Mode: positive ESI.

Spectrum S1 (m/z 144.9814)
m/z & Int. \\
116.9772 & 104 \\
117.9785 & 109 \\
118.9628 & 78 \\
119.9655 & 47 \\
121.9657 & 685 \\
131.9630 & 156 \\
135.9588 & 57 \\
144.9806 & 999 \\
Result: Reads as inorganic or metal-containing ion. Retention time: 11.0 min.

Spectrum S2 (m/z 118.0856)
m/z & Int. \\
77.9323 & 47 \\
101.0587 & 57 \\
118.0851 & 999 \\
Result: Ion formula probably C5H12NO2+. This scan alone may not settle the call. Retention time: 11.1 min.
Fragment ions: 118.0851: C5H12NO2+ precursor; 101.0587: C5H9O2+ (loss of NH3)

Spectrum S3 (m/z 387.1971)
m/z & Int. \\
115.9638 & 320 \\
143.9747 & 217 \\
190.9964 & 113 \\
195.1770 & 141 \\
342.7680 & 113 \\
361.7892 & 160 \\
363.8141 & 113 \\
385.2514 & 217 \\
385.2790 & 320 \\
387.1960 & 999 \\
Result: No confident formula. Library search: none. Retention time: 11.2 min.

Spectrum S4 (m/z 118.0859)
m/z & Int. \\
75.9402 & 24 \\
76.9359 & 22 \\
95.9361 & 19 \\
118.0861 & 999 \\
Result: Ion formula probably C5H12NO2+. Retention time: 11.2 min.

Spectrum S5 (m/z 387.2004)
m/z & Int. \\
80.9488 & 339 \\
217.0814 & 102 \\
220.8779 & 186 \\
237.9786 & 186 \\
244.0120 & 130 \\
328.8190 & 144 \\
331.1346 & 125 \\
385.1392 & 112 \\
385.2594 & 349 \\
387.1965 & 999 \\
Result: Precursor loses C4H8 to 331.1346. No confident formula. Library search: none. Retention time: 11.2 min.

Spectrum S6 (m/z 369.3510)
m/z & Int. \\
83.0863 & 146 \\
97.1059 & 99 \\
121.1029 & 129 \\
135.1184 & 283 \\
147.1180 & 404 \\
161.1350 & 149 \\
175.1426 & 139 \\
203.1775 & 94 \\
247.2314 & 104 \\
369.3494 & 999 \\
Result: Ion formula probably C27H45+. Retention time: 11.3 min.

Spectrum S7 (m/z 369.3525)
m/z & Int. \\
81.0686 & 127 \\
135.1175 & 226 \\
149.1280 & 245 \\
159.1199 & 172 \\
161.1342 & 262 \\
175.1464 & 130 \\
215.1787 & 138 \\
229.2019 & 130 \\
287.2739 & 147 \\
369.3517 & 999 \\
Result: Composition C27H45+; not identified further. Retention time: 11.4 min.

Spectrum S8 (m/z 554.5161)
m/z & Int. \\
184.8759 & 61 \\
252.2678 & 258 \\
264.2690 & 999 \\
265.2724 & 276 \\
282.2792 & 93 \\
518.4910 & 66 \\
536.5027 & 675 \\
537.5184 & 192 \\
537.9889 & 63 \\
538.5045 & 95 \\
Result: Probably Cer 34:1;O3, C34H67NO4, as [M+H]+. Retention time: 11.5 min.
Fragment ions: 536.5027: C34H66NO3+ (loss of H2O); 518.4910: C34H64NO2+ (loss of 2 H2O); 282.2792: C18H36NO+; 264.2690: C18H34N+; 252.2678: C17H34N+

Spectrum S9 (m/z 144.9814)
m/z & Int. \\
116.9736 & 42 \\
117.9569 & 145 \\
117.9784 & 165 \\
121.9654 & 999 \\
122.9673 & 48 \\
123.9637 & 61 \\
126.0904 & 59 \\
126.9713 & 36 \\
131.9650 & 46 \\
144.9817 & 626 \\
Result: Reads as inorganic or metal-containing ion. Retention time: 11.5 min.

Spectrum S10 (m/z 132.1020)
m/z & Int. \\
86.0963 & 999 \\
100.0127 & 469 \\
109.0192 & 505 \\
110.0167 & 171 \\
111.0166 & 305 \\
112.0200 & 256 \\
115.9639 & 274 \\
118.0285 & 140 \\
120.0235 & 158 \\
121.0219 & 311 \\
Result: C6H14NO2+; most likely C6H13NO2 as [M+H]+. No structure assigned. Some main peaks are unassigned, so the spectrum may be mixed. Retention time: 11.5 min.

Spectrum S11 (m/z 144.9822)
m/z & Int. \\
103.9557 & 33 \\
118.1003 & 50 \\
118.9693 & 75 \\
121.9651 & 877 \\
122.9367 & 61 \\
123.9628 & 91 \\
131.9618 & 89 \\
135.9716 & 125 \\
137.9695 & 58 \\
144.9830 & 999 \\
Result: Reads as inorganic or metal-containing ion. Retention time: 11.5 min.

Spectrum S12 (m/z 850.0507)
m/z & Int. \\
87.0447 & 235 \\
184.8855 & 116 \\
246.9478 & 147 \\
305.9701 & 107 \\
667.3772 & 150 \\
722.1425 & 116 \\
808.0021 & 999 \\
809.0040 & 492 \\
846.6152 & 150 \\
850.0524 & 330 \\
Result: Precursor loses C3H6 to 808.0021. No confident formula. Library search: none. Retention time: 11.5 min.

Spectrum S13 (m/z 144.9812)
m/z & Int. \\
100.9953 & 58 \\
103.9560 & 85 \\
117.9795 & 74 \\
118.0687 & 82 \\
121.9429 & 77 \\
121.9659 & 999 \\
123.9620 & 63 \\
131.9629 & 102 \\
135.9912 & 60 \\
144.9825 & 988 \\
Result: Reads as inorganic or metal-containing ion. Retention time: 11.6 min.

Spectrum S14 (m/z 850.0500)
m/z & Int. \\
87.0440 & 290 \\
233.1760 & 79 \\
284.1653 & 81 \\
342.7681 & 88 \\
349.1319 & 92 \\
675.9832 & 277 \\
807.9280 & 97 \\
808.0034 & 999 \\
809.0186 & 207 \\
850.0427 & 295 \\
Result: Precursor loses C3H6 to 808.0034. No confident formula. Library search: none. Retention time: 11.6 min.

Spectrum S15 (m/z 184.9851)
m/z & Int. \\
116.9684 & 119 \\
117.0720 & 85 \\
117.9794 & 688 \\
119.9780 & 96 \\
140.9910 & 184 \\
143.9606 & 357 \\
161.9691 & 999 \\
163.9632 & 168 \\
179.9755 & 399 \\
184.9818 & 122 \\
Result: Reads as inorganic or metal-containing ion. Retention time: 11.6 min.

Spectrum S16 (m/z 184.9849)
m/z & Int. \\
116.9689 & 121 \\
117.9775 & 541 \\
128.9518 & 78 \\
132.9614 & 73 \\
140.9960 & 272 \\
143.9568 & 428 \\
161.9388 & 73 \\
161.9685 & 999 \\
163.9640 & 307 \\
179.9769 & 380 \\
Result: Reads as inorganic or metal-containing ion. Retention time: 11.7 min.

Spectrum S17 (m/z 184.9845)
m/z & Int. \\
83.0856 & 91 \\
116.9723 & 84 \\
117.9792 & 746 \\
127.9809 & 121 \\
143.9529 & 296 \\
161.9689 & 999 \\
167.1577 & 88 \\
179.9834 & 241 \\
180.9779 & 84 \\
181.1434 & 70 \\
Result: Reads as inorganic or metal-containing ion. This scan alone may not settle the call. Retention time: 11.7 min.

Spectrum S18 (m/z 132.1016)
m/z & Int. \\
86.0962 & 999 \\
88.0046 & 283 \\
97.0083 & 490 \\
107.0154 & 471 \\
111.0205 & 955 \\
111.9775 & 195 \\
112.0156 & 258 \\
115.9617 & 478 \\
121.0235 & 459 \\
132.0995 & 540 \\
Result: Precursor loses CH2O2 to 86.0962. No confident formula. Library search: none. Retention time: 11.7 min.

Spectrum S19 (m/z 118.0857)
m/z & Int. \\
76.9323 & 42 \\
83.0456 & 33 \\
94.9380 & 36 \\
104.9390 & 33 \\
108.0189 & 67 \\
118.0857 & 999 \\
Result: Ion formula probably C5H12NO2+. Retention time: 11.7 min.

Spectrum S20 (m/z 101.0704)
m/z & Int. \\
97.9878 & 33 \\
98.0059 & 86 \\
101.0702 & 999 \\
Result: Ion formula probably C4H9N2O+. This scan alone may not settle the call. Retention time: 11.8 min.

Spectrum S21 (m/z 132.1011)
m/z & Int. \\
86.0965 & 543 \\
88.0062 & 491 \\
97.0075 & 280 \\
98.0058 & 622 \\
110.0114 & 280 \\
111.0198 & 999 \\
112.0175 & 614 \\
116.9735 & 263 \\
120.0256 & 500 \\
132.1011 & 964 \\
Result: Ion formula probably C6H14NO2+. This scan alone may not settle the call. Some main peaks are unassigned, so the spectrum may be mixed. Retention time: 11.8 min.

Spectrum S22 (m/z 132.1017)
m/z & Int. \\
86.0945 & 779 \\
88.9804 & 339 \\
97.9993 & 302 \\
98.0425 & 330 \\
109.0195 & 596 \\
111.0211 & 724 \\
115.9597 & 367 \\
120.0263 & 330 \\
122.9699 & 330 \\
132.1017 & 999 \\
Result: Composition C6H14NO2+; not identified further. Some main peaks are unassigned, so the spectrum may be mixed. Retention time: 11.8 min.

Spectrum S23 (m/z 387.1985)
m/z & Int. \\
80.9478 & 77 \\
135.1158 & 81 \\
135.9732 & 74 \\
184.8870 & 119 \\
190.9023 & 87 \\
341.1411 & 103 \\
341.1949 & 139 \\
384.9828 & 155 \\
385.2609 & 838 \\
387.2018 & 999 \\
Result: No confident formula. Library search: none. Retention time: 11.8 min.

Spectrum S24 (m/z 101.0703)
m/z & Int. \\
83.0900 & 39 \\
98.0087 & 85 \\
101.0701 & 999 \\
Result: Ion formula probably C4H9N2O+. This scan alone may not settle the call. Retention time: 11.8 min.

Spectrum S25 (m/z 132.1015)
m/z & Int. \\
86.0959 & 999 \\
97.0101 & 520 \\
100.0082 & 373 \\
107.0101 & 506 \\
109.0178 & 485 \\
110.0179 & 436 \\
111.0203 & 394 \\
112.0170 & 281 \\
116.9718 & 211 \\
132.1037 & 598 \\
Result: Precursor loses CH2O2 to 86.0959. No confident formula. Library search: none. Retention time: 11.9 min.

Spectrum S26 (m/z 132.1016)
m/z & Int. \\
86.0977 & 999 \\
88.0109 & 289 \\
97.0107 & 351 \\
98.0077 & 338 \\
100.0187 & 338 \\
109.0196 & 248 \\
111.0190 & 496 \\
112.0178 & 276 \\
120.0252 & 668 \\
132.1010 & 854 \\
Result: Composition C6H14NO2+; not identified further. Some main peaks are unassigned, so the spectrum may be mixed. Retention time: 11.9 min.

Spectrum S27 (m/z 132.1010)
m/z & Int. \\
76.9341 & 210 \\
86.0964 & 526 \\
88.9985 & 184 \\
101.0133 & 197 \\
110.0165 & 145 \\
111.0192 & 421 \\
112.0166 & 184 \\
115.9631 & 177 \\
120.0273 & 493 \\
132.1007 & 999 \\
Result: Ion formula probably C6H14NO2+. This scan alone may not settle the call. Some main peaks are unassigned, so the spectrum may be mixed. Retention time: 11.9 min.

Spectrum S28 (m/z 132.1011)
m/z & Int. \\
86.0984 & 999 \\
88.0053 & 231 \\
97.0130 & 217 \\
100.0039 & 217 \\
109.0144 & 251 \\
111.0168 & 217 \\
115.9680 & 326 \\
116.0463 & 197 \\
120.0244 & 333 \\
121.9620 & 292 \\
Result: Ion formula probably C6H14NO2+. This scan alone may not settle the call. Some main peaks are unassigned, so the spectrum may be mixed. Retention time: 11.9 min.

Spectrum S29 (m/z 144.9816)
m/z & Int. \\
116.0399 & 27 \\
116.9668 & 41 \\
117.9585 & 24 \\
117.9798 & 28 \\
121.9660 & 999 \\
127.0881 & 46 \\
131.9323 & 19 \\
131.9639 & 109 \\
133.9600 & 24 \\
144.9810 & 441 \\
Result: Reads as inorganic or metal-containing ion. Retention time: 12.1 min.

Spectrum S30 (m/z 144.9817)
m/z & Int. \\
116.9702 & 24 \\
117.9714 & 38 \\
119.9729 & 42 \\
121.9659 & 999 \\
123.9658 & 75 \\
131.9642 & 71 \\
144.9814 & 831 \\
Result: Reads as inorganic or metal-containing ion. Retention time: 12.1 min.

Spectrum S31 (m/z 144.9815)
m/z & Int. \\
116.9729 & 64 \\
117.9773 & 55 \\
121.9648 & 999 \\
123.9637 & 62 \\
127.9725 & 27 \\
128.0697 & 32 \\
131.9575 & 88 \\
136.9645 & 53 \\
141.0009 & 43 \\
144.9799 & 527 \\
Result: Reads as inorganic or metal-containing ion. Retention time: 12.1 min.

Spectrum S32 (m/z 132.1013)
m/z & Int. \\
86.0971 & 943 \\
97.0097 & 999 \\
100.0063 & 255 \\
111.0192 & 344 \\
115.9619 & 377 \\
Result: Ion formula probably C6H14NO2+. Some main peaks are unassigned, so the spectrum may be mixed. Retention time: 12.1 min.

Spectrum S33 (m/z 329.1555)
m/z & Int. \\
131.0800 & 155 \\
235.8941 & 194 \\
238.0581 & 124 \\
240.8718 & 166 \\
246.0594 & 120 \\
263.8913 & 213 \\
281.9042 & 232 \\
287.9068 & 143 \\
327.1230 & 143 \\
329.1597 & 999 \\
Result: No confident formula. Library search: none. Retention time: 12.1 min.

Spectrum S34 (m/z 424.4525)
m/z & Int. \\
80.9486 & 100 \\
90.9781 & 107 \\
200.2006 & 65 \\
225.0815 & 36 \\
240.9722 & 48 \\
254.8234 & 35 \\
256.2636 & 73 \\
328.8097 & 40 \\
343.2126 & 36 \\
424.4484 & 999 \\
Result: Ion formula probably C28H58NO+. This scan alone may not settle the call. Retention time: 12.2 min.

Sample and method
Source: Mus musculus
Acquired on: maXis
Study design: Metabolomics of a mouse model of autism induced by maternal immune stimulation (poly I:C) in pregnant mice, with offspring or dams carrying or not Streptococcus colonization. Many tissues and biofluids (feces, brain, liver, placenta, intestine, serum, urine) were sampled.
Sample: treatment: poly I:C, Streptococcus; material: fluid
Dataset: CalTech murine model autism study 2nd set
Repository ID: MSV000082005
